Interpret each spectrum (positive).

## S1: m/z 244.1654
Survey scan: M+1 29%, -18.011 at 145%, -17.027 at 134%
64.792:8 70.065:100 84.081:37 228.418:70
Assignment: Best ion formula, uncertain: C11H22N3O3+. Likely class: Carboxylic acids and derivatives. Retention 14.6 min. Collision energy 50.

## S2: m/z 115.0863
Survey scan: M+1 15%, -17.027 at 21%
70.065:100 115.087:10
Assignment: Neutral losses: CH3NO to 70.065. Composition C5H11N2O+; not identified further. Likely class: Carboxylic acids and derivatives. This scan alone may not settle the call. Retention 14.6 min. Collision energy 50.
Possible structures (probability): Ornithine, NCCCC(N)C(=O)O as [M+H-H2O]+: 30% | prolinamide, NC(=O)C1CCCN1 as [M+H]+: 7% | 3-aminopiperidin-2-one, NC1CCCNC1=O as [M+H]+: 4% | something else: 59%

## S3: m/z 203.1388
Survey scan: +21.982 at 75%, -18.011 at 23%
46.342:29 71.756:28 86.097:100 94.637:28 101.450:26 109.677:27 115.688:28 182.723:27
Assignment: Composition C9H19N2O3+; not identified further. This scan alone may not settle the call. Some main peaks are unassigned, so the spectrum may be mixed. Retention 14.6 min. Collision energy 50.

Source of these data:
Sample origin: Escherichia coli
Acquired on: Thermo Orbitrap Exploris 240
Sample: time: 4 h; treatment: untreated growth control; material: culture supernatant; strain: clinical isolate
Data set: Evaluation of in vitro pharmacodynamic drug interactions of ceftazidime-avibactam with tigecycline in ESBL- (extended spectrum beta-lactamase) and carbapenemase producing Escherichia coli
